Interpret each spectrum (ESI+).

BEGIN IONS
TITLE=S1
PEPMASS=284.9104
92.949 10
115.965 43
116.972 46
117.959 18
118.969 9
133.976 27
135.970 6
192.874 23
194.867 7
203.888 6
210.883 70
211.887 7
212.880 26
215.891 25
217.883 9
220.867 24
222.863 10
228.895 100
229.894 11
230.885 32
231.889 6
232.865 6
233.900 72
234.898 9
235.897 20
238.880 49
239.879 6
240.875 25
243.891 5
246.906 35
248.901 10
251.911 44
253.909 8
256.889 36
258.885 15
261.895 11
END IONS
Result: Reads as inorganic or metal-containing ion. Eluted at 620 s.

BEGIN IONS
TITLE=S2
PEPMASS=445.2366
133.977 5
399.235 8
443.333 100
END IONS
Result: Ion formula probably C20H39NaO7P+. This scan alone may not settle the call. Much of the strong signal is not assigned to this ion. Eluted at 630 s.

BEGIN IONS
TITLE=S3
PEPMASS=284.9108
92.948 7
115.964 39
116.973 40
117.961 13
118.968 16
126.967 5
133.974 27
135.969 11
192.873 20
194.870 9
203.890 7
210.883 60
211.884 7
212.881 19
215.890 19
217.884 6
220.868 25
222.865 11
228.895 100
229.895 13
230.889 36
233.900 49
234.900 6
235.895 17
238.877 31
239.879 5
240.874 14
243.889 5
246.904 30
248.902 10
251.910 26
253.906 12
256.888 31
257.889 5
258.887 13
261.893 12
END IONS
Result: Reads as inorganic or metal-containing ion. Eluted at 651 s.

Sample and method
Source: Homo sapiens
Mass spectrometer: maXis
Preparation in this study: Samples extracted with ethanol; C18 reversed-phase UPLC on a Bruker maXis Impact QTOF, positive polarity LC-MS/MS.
Material: skin swab
Method: C18 RP-UPLC maXis Impact positive mode
Clinical group: healthy late preterm infant
Tags: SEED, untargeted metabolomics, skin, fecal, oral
